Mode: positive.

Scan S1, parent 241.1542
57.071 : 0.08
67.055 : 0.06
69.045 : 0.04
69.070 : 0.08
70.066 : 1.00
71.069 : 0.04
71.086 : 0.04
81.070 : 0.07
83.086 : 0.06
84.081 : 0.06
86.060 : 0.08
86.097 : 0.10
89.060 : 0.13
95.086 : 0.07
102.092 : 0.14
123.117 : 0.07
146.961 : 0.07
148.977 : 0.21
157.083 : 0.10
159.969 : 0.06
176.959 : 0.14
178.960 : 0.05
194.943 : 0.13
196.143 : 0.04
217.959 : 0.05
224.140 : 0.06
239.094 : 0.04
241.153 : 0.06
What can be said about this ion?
By mass alone: 123.117 C9H15+, 102.092 C5H12NO+, 95.086 C7H11+, 89.060 C4H9O2+, 86.097 C5H12N+, 86.060 C4H8NO+, 84.081 C5H10N+, 83.086 C6H11+, 81.070 C6H9+, 70.066 C4H8N+, 69.070 C5H9+, 67.055 C5H7+, 57.071 C4H9+. Commonly read as 70.066 (proline immonium), though other structures fit. RT 524 s.

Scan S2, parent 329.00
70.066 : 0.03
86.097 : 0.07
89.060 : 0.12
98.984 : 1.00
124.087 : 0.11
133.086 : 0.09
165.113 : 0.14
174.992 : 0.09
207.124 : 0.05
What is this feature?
By mass alone: 124.087 C6H10N3+, 89.060 C4H9O2+, 86.097 C5H12N+. RT 525 s.

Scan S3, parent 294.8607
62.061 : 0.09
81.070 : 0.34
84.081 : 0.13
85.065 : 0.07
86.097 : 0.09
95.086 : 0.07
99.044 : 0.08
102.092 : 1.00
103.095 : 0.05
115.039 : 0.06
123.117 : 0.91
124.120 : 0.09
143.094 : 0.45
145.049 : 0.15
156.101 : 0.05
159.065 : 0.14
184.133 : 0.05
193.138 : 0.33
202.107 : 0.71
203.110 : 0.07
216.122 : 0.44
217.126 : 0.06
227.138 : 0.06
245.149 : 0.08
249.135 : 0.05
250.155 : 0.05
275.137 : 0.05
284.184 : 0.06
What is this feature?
By mass alone: 86.097 C5H12N+, 85.065 C5H9O+, 84.081 C5H10N+, 81.070 C6H9+, 62.061 C2H8NO+. RT 529 s.

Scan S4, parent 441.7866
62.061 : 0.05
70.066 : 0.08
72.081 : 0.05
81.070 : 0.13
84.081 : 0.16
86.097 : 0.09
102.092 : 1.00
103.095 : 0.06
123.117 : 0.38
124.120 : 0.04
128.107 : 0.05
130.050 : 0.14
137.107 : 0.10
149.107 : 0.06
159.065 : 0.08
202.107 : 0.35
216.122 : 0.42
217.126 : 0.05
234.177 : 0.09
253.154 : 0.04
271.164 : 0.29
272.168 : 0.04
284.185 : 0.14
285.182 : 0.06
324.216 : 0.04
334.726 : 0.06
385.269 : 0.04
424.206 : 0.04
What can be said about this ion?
By mass alone: 137.107 C8H13N2+, 130.050 C5H8NO3+, 128.107 C7H14NO+, 123.117 C9H15+, 102.092 C5H12NO+, 86.097 C5H12N+, 84.081 C5H10N+, 81.070 C6H9+, 72.081 C4H10N+, 70.066 C4H8N+, 62.061 C2H8NO+. Commonly read as 84.081 (lysine or pipecolate immonium), though other structures fit. RT 529 s.

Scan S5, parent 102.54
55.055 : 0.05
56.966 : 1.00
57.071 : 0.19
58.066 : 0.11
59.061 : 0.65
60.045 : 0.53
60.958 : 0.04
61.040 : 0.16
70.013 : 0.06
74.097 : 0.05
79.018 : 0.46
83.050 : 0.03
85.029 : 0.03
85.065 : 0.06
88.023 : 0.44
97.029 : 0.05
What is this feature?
Unknown. RT 530 s.

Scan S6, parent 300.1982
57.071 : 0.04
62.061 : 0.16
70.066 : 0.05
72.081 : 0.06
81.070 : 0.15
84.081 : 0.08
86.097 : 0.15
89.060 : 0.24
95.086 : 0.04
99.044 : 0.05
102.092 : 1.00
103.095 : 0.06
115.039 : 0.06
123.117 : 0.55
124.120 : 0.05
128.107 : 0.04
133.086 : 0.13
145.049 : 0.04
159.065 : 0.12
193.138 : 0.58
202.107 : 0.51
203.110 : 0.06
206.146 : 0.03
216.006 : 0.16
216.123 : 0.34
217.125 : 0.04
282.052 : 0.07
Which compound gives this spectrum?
By mass alone: 123.117 C9H15+, 102.092 C5H12NO+, 99.044 C5H7O2+, 89.060 C4H9O2+, 86.097 C5H12N+, 84.081 C5H10N+, 81.070 C6H9+, 72.081 C4H10N+, 70.066 C4H8N+, 62.061 C2H8NO+. Commonly read as 89.060 (polyethylene glycol unit), though other structures fit. RT 534 s.

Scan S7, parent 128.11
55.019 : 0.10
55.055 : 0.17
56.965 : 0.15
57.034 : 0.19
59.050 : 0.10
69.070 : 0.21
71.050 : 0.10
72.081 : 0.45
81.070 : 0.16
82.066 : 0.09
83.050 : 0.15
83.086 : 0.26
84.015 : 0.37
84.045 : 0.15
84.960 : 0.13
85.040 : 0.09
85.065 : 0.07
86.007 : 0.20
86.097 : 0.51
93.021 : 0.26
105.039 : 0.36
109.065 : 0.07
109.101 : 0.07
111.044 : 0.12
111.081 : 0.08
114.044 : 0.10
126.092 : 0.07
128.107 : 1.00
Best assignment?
No confident match or formula. RT 538 s.

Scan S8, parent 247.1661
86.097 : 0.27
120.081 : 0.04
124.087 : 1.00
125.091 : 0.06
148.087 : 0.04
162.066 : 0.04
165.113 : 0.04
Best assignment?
The ion at 124.087 would be the monomer if this is a proton-bound dimer. By mass alone: 124.087 C6H10N3+, 86.097 C5H12N+. Commonly read as 86.097 (leucine or isoleucine immonium), though other structures fit. RT 538 s.

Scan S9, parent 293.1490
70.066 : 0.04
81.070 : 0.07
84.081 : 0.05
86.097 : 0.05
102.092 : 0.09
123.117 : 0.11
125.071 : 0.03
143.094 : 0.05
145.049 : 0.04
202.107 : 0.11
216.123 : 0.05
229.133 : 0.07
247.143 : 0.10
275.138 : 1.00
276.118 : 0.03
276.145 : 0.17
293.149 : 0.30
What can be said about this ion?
By mass alone: 123.117 C9H15+, 102.092 C5H12NO+, 86.097 C5H12N+, 84.081 C5H10N+, 81.070 C6H9+. RT 538 s.

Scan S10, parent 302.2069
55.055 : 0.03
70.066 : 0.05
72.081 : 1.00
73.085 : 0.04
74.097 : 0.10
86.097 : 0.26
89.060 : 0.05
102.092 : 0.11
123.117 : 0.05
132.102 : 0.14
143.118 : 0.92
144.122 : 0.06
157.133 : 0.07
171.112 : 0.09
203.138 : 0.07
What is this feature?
By mass alone: 102.092 C5H12NO+, 89.060 C4H9O2+, 86.097 C5H12N+, 74.097 C4H12N+, 72.081 C4H10N+, 70.066 C4H8N+. Commonly read as 86.097 (leucine or isoleucine immonium), though other structures fit. RT 540 s.

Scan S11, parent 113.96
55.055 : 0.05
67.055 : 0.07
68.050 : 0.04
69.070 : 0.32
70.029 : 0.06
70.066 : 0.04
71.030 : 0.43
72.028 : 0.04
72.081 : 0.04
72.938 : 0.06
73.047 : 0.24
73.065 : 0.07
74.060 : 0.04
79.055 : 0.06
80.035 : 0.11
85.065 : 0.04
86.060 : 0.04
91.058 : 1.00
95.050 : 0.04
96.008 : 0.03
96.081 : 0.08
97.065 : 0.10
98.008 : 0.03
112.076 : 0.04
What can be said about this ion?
Unassigned. RT 551 s.

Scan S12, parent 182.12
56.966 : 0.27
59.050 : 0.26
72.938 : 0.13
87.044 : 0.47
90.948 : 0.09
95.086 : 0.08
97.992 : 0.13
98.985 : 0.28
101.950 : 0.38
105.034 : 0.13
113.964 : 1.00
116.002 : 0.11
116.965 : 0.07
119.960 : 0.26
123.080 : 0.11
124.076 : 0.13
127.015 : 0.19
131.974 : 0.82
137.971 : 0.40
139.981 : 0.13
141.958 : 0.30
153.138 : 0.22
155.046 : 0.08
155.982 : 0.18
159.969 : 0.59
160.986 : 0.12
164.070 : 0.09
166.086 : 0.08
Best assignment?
By mass alone: 59.050 C3H7O+. RT 553 s.

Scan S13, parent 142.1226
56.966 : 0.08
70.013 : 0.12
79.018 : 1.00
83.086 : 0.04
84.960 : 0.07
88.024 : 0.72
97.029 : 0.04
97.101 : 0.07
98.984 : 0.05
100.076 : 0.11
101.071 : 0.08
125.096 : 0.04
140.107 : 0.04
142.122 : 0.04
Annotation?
By mass alone: 100.076 C5H10NO+, 97.101 C7H13+. RT 553 s.

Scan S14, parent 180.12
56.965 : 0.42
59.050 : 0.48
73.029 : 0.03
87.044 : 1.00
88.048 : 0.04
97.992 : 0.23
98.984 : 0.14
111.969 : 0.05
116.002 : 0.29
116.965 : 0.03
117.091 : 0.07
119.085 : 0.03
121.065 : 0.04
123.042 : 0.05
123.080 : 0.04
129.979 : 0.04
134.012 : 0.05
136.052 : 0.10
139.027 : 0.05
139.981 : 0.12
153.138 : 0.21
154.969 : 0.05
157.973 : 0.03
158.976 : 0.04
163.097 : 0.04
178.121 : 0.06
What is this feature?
No confident match or formula. RT 553 s.

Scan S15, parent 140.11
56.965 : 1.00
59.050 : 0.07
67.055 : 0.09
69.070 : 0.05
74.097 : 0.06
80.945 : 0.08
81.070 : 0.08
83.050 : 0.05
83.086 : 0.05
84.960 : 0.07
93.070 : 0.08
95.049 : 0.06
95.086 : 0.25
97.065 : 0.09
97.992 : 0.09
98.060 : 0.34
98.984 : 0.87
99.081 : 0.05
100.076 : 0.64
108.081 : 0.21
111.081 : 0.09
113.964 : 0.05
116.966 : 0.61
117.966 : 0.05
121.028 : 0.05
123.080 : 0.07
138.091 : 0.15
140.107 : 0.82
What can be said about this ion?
Unknown. RT 555 s.

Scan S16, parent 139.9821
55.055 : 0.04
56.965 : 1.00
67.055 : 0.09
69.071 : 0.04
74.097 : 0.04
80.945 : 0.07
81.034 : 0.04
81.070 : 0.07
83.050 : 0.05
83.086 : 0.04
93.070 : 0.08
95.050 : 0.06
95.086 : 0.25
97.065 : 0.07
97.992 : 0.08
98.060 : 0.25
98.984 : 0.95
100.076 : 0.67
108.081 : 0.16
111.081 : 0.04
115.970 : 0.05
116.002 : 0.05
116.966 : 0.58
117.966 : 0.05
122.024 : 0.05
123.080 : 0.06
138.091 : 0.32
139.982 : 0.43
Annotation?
No confident match or formula. RT 557 s.

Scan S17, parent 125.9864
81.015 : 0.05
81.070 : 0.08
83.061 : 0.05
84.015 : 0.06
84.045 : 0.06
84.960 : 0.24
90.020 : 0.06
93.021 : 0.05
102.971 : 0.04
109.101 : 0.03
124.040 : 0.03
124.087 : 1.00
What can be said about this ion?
Unknown. RT 562 s.

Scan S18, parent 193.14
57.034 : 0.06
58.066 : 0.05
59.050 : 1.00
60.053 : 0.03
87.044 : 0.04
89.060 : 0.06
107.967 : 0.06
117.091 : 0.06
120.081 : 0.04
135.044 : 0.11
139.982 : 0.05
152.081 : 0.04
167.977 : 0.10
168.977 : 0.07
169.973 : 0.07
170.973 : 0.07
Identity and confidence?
Unassigned. RT 568 s.

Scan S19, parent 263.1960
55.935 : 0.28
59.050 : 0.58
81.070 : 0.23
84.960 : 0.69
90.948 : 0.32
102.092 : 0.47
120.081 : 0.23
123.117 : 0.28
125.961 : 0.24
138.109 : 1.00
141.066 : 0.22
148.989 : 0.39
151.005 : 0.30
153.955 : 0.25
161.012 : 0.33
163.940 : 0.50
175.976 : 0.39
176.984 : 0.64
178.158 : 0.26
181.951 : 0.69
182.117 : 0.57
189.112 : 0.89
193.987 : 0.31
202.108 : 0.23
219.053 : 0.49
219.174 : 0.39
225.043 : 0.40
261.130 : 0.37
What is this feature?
By mass alone: 102.092 C5H12NO+, 59.050 C3H7O+. RT 589 s.

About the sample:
Source: Nostoc punctiforme
Mass spectrometer: Q Exactive
Preparation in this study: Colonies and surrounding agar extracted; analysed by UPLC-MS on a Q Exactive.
This injection: strain: ATCC 29133 (PCC 73102); genotype: wild type; extract: colony and surrounding agar; medium: BG11 agar (with nitrogen)
Study: Nostoc punctiforme ATCC 29133
Repository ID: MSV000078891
